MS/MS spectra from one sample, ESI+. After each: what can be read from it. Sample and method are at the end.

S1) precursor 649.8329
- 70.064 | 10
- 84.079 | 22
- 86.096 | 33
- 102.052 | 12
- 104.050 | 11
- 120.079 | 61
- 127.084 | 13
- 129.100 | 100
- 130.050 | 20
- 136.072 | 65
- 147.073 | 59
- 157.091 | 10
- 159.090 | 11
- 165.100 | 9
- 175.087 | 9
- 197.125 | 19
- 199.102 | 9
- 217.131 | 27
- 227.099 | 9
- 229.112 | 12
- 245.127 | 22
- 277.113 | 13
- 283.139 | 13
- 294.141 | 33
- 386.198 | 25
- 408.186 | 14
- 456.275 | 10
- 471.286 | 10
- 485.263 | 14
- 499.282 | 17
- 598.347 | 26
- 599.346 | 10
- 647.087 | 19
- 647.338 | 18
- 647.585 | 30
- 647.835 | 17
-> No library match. Formula: undetermined. By mass alone: 130.050 C5H8NO3+, 104.050 C7H6N+, 86.096 C5H12N+, 70.064 C4H8N+. Retention time: 232 s.

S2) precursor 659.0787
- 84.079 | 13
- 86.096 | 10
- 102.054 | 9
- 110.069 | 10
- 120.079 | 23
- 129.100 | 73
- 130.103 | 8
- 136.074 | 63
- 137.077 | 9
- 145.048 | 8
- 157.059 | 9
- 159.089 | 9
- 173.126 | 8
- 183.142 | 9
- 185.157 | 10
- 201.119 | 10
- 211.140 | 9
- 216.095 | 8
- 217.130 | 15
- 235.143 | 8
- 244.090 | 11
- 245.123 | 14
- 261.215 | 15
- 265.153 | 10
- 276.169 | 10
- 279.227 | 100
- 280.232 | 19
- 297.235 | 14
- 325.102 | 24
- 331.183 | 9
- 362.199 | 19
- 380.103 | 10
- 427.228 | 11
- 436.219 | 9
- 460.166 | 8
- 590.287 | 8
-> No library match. Formula: undetermined. By mass alone: 102.054 C4H8NO2+, 86.096 C5H12N+. Retention time: 237 s.

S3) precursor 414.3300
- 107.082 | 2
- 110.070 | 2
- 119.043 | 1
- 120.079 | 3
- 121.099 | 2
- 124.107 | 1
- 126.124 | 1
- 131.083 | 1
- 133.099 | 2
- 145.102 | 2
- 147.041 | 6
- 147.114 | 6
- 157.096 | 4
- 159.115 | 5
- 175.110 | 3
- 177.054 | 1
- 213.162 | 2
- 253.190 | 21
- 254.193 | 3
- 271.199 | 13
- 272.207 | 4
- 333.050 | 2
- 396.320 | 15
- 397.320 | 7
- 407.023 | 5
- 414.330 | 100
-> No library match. Ranked ion formulas (unconfirmed): C22H44N3O4+ (56% of fragment height). Losses from the precursor: H2O to 396.320. Retention time: 235 s.

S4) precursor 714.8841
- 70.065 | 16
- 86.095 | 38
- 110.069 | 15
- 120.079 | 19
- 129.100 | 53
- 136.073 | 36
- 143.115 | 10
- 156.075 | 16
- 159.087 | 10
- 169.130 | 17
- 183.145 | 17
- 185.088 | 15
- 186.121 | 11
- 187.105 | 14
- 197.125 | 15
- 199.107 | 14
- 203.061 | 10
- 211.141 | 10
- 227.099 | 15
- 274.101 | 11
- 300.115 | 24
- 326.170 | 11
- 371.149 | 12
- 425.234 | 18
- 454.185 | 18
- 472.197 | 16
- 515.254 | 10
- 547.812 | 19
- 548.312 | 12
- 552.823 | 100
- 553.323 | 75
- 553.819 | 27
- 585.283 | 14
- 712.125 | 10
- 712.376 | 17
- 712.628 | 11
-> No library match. Formula: undetermined. By mass alone: 70.065 C4H8N+. Retention time: 232 s.

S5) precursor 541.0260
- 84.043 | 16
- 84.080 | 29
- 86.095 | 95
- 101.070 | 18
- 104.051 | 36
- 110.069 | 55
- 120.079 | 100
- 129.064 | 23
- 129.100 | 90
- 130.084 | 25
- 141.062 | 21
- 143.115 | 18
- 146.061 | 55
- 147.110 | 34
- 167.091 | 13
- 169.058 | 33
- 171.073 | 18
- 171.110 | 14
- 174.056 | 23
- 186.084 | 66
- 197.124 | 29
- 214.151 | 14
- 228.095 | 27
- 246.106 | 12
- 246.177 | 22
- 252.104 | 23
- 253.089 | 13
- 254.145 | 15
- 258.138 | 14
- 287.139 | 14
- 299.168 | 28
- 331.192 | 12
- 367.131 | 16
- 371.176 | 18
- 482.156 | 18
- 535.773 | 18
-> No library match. Formula: undetermined. By mass alone: 101.070 C4H9N2O+, 84.080 C5H10N+. Retention time: 238 s.

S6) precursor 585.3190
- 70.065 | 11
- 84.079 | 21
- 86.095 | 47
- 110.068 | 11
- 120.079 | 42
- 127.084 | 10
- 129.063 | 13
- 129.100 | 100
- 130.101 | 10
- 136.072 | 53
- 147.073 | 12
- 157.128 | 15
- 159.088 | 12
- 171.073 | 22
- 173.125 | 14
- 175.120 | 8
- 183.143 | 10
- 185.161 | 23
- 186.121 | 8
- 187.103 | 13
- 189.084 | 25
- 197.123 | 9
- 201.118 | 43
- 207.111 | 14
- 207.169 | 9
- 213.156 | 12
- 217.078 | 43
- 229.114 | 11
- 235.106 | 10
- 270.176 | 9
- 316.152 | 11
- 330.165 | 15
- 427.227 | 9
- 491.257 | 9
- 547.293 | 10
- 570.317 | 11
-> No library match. Formula: undetermined. By mass alone: 86.095 C5H12N+, 70.065 C4H8N+. Retention time: 222 s.

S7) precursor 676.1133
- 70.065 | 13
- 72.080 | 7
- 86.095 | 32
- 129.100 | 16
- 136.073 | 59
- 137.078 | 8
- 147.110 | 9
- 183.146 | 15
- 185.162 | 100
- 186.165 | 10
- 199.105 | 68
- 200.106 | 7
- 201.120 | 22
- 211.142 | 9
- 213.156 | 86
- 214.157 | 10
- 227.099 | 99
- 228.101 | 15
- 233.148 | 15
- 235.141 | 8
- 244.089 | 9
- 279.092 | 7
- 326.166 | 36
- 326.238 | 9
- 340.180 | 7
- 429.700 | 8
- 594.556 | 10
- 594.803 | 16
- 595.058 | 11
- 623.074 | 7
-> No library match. Formula: undetermined. By mass alone: 72.080 C4H10N+, 70.065 C4H8N+. Retention time: 235 s.

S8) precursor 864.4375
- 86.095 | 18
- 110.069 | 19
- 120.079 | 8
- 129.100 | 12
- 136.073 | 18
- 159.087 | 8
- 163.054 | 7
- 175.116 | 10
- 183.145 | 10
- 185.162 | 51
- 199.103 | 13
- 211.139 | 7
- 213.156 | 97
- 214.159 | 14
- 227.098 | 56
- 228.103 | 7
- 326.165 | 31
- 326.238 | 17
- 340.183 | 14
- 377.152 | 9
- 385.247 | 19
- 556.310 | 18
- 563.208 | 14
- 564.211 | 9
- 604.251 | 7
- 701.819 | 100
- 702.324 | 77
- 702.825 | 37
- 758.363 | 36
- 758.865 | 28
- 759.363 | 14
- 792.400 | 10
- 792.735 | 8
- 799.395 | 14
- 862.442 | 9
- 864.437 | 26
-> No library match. Formula: undetermined. By mass alone: 86.095 C5H12N+. Retention time: 223 s.

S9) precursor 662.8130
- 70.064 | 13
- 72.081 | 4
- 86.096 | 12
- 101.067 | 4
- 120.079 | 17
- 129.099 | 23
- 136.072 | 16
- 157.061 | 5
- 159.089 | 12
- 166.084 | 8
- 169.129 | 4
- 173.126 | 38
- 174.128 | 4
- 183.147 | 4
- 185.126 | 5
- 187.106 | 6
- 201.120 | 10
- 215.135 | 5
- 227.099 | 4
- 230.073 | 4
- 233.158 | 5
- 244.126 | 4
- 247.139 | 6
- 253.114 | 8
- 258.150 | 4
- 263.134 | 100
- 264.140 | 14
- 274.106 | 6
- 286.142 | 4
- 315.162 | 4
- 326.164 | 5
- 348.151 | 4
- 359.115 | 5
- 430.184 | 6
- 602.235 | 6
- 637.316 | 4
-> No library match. Formula: undetermined. By mass alone: 86.096 C5H12N+, 70.064 C4H8N+. Retention time: 227 s.

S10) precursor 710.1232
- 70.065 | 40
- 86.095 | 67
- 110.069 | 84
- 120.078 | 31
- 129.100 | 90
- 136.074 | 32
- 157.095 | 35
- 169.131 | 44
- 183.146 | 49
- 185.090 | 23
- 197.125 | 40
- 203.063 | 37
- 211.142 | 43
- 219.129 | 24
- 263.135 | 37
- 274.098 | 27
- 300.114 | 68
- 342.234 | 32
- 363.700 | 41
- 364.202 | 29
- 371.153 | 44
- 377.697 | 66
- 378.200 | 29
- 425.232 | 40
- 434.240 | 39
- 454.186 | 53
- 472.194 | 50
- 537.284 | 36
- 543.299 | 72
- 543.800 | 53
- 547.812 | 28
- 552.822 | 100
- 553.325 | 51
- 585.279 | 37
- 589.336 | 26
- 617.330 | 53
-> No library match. Formula: undetermined. By mass alone: 70.065 C4H8N+. Retention time: 232 s.

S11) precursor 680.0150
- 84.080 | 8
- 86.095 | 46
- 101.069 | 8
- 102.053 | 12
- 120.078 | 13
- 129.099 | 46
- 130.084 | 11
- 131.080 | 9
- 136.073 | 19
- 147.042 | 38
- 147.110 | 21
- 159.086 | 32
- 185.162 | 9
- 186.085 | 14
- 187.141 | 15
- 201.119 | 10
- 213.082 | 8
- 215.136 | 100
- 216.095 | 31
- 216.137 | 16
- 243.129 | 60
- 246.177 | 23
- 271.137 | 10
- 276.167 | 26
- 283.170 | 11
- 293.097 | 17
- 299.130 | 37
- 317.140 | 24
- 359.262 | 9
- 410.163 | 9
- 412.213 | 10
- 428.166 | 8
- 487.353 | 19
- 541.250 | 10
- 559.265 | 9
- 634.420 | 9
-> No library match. Formula: undetermined. By mass alone: 131.080 C5H11N2O2+, 84.080 C5H10N+. Retention time: 222 s.

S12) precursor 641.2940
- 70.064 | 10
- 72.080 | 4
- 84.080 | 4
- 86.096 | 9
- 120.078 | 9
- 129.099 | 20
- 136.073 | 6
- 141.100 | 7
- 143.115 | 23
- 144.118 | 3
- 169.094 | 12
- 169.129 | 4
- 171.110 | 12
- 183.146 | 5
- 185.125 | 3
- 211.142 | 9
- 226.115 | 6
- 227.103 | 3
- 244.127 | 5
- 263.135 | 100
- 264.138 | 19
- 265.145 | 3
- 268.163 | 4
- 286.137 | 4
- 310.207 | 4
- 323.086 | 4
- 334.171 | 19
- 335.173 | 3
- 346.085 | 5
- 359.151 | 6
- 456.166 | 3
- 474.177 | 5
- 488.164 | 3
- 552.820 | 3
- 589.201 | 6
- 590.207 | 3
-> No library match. Formula: undetermined. By mass alone: 86.096 C5H12N+, 70.064 C4H8N+. Retention time: 228 s.

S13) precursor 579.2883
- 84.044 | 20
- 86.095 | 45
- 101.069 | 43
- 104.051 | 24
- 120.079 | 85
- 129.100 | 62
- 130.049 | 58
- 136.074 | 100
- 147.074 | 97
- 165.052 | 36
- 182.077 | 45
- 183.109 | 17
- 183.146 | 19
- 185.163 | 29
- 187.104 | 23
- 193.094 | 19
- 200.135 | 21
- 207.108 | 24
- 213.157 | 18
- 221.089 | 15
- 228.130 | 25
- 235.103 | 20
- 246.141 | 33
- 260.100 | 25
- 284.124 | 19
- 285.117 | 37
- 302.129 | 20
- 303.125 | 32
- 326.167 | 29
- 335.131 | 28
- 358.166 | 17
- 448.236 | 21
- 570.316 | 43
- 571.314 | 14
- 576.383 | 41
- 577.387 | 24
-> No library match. Formula: undetermined. By mass alone: 86.095 C5H12N+, 84.044 C4H6NO+. Retention time: 230 s.

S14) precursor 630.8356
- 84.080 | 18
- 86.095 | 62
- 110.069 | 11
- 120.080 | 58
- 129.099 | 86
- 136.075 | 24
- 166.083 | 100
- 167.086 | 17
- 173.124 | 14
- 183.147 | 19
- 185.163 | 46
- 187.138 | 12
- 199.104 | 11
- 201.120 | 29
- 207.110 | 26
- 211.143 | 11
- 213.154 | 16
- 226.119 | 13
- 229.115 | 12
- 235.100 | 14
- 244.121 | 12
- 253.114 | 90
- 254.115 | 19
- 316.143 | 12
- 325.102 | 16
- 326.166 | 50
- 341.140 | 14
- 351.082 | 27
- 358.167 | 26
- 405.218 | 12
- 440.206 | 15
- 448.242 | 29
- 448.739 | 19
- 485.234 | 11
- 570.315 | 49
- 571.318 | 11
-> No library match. Formula: undetermined. By mass alone: 84.080 C5H10N+. Retention time: 233 s.

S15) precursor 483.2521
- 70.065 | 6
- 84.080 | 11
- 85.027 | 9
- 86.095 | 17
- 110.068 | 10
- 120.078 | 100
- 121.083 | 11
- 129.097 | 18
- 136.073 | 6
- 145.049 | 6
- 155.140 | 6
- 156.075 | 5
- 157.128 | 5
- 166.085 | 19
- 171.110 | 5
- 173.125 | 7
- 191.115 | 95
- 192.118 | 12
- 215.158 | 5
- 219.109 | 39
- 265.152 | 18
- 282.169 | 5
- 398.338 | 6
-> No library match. Formula: undetermined. By mass alone: 84.080 C5H10N+, 70.065 C4H8N+. Retention time: 227 s.

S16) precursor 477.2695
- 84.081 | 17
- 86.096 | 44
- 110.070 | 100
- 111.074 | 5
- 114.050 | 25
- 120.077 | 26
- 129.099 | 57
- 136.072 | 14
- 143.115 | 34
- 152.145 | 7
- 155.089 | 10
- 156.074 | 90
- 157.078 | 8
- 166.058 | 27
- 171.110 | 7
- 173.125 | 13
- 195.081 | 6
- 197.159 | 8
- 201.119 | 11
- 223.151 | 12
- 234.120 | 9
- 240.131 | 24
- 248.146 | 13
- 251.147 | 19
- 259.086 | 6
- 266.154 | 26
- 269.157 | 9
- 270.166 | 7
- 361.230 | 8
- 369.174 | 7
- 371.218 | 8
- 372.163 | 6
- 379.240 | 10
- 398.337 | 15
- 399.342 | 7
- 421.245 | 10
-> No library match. Formula: undetermined. By mass alone: 86.096 C5H12N+, 84.081 C5H10N+. Retention time: 229 s.

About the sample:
Organism or sample type: Solanum tuberosum
MS platform: maXis
Preparation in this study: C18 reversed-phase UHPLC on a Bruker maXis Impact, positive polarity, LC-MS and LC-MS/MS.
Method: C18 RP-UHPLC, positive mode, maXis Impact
Study: Food potato 2018
Repository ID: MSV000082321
